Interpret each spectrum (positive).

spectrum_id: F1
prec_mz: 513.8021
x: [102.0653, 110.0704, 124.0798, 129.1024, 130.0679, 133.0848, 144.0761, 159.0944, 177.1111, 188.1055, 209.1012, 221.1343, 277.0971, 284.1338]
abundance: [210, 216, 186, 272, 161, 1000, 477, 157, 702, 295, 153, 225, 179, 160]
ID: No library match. Formula: undetermined. Small ions: 129.1024 C6H13N2O+. Retention 286 s.

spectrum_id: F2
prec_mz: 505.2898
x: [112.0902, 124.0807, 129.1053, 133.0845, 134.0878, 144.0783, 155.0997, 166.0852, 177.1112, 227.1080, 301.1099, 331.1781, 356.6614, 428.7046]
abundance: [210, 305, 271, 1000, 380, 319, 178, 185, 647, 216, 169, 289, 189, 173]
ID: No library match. Formula: undetermined. Retention 287 s.

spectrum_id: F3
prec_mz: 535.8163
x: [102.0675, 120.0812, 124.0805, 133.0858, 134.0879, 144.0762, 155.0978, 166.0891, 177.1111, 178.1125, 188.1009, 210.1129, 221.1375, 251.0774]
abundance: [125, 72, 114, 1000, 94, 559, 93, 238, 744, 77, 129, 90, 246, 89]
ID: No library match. Formula: undetermined. Small ions: 120.0812 C8H10N+. Retention 288 s.

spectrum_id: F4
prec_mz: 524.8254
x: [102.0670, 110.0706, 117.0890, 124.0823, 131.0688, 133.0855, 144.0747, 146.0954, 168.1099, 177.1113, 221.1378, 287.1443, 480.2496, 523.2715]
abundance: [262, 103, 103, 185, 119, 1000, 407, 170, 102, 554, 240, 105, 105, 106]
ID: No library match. Formula: undetermined. Small ions: 144.0747 C5H10N3O2+. Retention 290 s.

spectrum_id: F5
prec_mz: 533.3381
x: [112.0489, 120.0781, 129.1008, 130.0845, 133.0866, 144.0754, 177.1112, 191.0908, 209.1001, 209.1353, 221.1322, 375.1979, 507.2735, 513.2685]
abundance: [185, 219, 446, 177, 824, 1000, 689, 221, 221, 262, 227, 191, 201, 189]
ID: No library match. Formula: undetermined. Small ions: 112.0489 C4H6N3O+. Retention 291 s.

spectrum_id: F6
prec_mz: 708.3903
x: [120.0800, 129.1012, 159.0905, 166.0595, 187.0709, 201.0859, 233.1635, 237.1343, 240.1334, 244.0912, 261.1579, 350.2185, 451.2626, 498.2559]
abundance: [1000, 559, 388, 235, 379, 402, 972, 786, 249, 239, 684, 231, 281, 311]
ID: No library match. Formula: undetermined. Small ions: 120.0800 C8H10N+. Possible markers: 120.0800 (phenylalanine immonium). Retention 291 s.

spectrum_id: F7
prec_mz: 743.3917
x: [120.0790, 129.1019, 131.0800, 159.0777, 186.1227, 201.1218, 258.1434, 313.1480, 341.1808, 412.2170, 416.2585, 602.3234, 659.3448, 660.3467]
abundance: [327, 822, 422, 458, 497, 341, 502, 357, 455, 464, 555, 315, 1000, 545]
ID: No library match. Tentative formulas, best first: C32H55N8O12+, score 0.17. Small ions: 131.0800 C5H11N2O2+. Retention 294 s.

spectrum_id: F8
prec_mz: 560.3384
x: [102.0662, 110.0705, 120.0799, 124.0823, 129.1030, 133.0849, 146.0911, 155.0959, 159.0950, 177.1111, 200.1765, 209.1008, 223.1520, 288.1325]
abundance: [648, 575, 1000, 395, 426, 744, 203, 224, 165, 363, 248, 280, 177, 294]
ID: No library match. Formula: undetermined. Small ions: 129.1030 C6H13N2O+. Retention 298 s.

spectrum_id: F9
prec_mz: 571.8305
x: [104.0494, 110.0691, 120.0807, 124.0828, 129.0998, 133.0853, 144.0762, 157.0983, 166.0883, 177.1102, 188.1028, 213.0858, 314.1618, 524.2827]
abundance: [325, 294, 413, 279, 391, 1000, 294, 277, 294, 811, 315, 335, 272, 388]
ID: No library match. Formula: undetermined. Small ions: 120.0807 C8H10N+, 104.0494 C7H6N+. Possible markers: 120.0807 (phenylalanine immonium). Retention 298 s.

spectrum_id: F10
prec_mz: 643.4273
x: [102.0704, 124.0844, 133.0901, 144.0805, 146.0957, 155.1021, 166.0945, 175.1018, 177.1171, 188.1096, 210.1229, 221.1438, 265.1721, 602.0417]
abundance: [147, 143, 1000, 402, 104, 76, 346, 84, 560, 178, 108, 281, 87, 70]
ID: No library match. Formula: undetermined. Small ions: 146.0957 C10H12N+, 144.0805 C10H10N+. Retention 306 s.

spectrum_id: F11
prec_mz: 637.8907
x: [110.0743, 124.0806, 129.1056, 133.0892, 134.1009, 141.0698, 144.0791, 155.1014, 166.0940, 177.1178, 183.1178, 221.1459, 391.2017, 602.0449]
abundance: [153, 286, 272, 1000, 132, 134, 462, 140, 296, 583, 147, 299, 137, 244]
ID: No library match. Formula: undetermined. Small ions: 141.0698 C11H9+. Retention 307 s.

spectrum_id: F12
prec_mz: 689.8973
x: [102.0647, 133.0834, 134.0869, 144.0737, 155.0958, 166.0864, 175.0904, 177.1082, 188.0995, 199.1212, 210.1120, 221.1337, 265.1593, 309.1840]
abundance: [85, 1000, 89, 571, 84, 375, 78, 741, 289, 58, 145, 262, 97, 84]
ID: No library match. Formula: undetermined. Small ions: 102.0647 C3H8N3O+. Retention 312 s.

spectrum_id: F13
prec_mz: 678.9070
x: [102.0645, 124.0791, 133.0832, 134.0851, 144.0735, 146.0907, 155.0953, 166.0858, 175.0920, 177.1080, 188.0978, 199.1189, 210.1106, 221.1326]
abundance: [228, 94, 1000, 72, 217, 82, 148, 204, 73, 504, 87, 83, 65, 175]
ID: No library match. Formula: undetermined. Small ions: 146.0907 C5H12N3O2+, 102.0645 C3H8N3O+. Retention 312 s.

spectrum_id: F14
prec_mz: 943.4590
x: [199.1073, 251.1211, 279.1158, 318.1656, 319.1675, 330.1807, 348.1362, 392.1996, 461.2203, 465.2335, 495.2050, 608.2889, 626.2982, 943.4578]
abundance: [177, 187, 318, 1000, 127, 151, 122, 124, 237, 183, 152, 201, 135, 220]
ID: Ion formula probably C45H67N8O12S+. Retention 313 s.

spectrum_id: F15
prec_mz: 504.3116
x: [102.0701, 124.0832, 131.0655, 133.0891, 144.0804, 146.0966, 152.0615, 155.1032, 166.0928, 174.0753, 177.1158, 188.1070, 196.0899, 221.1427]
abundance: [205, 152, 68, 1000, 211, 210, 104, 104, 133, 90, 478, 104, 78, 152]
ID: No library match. Formula: undetermined. Small ions: 146.0966 C10H12N+, 144.0804 C10H10N+. Retention 320 s.

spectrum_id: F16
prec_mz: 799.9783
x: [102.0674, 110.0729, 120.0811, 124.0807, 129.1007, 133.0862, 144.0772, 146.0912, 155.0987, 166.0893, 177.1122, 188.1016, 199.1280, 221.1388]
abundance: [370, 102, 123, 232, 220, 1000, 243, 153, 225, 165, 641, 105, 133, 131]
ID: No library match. Formula: undetermined. Small ions: 120.0811 C8H10N+. Retention 325 s.

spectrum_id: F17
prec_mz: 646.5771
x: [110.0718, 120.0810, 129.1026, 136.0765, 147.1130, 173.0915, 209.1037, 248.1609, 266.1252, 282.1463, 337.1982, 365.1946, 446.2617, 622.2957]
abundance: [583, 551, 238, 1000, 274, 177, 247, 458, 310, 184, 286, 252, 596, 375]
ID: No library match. Formula: undetermined. Small ions: 129.1026 C6H13N2O+, 120.0810 C8H10N+. Possible markers: 120.0810 (phenylalanine immonium). Retention 329 s.

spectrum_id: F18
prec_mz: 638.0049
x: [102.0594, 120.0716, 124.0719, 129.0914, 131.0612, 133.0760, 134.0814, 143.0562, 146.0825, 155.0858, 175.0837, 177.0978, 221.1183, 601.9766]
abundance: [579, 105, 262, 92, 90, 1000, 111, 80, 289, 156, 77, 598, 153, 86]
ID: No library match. Formula: undetermined. Small ions: 155.0858 C12H11+, 129.0914 C7H13O2+. Retention 340 s.

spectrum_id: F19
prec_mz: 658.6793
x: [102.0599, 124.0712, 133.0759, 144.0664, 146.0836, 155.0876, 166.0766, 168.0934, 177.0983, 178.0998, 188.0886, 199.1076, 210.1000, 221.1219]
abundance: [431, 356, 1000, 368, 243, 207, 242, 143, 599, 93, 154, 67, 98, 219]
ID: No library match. Formula: undetermined. Retention 341 s.

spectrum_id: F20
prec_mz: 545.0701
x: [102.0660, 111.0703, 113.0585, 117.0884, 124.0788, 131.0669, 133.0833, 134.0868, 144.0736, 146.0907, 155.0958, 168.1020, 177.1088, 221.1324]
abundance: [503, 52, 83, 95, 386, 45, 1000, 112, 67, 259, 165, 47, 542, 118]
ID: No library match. Tentative formulas, best first: C24H16F3N4O6S+, score 0.12. Small ions: 146.0907 C5H12N3O2+. Retention 348 s.

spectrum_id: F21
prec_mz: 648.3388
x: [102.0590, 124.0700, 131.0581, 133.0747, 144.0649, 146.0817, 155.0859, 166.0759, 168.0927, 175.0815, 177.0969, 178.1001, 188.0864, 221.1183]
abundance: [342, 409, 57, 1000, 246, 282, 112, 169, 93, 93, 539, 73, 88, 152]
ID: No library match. Formula: undetermined. Small ions: 155.0859 C12H11+, 144.0649 C6H10NO3+. Retention 359 s.

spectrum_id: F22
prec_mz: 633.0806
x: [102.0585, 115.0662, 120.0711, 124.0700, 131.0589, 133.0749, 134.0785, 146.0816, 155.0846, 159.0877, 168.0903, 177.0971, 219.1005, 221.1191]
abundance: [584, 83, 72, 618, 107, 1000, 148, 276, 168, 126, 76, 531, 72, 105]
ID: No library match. Formula: undetermined. Small ions: 155.0846 C12H11+. Retention 360 s.

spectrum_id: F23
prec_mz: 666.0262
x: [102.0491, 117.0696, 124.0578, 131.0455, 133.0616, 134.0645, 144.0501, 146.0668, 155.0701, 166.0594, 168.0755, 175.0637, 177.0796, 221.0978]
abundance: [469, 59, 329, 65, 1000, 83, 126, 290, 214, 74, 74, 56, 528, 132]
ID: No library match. Formula: undetermined. Small ions: 117.0696 C9H9+. Retention 361 s.

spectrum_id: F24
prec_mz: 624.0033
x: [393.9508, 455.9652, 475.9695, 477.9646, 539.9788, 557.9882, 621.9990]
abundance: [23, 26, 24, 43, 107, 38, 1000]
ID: Likely inorganic or metal-containing ion. Retention 393 s.

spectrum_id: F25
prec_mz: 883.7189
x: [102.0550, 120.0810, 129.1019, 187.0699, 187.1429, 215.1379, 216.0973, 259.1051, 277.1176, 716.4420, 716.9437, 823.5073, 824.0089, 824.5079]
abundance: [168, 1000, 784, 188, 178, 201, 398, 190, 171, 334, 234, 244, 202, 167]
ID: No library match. Formula: undetermined. Small ions: 120.0810 C8H10N+, 102.0550 C4H8NO2+. Possible markers: 120.0810 (phenylalanine immonium). Retention 397 s.

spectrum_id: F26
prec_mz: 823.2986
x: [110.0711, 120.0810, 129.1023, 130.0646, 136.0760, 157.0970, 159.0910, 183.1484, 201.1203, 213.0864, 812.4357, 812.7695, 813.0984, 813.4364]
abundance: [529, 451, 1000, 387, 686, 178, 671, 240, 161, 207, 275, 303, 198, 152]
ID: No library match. Formula: undetermined. Small ions: 136.0760 C8H10NO+, 130.0646 C9H8N+, 120.0810 C8H10N+. Possible markers: 136.0760 (tyrosine immonium), 130.0646 (indole methylene), 120.0810 (phenylalanine immonium). Retention 401 s.

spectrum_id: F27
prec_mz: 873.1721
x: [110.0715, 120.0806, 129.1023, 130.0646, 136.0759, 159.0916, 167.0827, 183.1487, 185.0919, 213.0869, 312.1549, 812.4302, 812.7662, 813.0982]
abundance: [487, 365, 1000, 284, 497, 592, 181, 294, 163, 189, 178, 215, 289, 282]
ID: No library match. Formula: undetermined. Small ions: 136.0759 C8H10NO+, 130.0646 C9H8N+, 120.0806 C8H10N+. Possible markers: 136.0759 (tyrosine immonium), 130.0646 (indole methylene), 120.0806 (phenylalanine immonium). Retention 402 s.

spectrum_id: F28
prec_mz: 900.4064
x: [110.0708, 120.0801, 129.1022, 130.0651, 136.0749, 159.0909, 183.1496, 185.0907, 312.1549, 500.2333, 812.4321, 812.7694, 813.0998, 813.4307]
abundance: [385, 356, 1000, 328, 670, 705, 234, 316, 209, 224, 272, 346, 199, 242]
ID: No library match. Formula: undetermined. Small ions: 130.0651 C9H8N+, 120.0801 C8H10N+. Possible markers: 130.0651 (indole methylene), 120.0801 (phenylalanine immonium). Retention 402 s.

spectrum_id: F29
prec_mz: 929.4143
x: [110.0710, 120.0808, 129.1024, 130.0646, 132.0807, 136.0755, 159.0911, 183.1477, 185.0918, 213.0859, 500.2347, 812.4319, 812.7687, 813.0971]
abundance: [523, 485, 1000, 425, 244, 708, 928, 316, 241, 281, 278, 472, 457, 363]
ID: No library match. Formula: undetermined. Small ions: 132.0807 C9H10N+, 130.0646 C9H8N+, 120.0808 C8H10N+. Possible markers: 130.0646 (indole methylene), 120.0808 (phenylalanine immonium). Retention 402 s.

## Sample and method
Species: Homo sapiens
Mass spectrometer: maXis
Run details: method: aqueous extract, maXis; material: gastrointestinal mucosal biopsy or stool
Data set: Human dataset
